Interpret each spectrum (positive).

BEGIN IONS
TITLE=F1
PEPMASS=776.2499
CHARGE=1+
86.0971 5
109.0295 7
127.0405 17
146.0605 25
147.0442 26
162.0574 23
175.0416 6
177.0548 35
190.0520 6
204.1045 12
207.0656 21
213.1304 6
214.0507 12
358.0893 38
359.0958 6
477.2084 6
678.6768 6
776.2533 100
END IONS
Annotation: Small ions: 109.0295 C6H5O2+, 86.0971 C5H12N+. Eluted at 3.3 min.

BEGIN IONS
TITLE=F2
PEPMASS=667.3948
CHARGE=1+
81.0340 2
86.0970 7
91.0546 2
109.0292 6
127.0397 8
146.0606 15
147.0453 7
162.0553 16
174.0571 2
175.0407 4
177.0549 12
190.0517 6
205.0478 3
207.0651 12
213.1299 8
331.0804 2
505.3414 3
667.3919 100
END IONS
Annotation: Precursor loses C6H10O5 to 505.3414. Small ions: 127.0397 C6H7O3+, 109.0292 C6H5O2+, 91.0546 C7H7+, 86.0970 C5H12N+, 81.0340 C5H5O+. Eluted at 3.3 min.

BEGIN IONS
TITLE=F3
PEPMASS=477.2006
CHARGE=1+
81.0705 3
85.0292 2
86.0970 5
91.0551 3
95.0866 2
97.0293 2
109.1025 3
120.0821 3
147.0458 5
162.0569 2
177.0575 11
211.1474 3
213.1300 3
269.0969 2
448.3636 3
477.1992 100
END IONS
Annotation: Ion C25H30N2NaO6+, likely [M+Na]+ of C25H30N2O6; structure open. Likely class: Cinnamic acids and derivatives. Another ion of the same compound would help confirm this. (p = 0.89). Eluted at 3.5 min.
Fragment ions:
  81.0705 = C6H9+
  85.0292 = C4H5O2+
  86.0970 = C5H12N+
  91.0551 = C7H7+
  95.0866 = C7H11+
  97.0293 = C5H5O2+
  177.0575 = C13H7N+•
  211.1474 = C16H19+
  477.1992 = C25H30N2NaO6+ precursor

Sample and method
Sample origin: Zea mays
Acquired on: Q-Exactive
Preparation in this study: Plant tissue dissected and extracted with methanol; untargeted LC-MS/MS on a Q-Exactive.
Extract: methanol
Treatment: untreated control
Material: corn plant tissue
Title: Corn-Bacillus Interaction V
Keywords: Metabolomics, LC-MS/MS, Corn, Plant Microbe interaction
